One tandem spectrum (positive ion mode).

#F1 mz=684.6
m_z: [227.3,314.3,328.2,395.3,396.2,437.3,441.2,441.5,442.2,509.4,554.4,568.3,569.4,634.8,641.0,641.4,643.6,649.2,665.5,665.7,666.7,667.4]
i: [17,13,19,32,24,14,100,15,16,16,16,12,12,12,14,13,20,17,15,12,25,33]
Tentative composition C36H78NO10+. This spectrum alone may not be enough to confirm it. Elutes at 19.7 min.

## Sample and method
Species: Actinobacteria
Mass spectrometer: amaZon ETD
Study design: Extracts of marine actinomycete strains from a culture library were grown in IPS-2 medium and extracted with ethyl acetate or butanol for metabolomic profiling. The design compares strains and extraction solvents, with no replicates.
Preparation in this study: 1 L cultures in IPS-2 medium extracted with EtOAc or BuOH; 100 ug analysed by LC-MS/MS on amaZon ETD ion trap.
Strain: CNX657
Medium: IPS-2
Method: amaZon ETD ion trap
Extract: butanol
Project: actinomycete CNQ796, CNQ027, CNP993, CNP994, CNT335, CNX449, CNX657 extracts
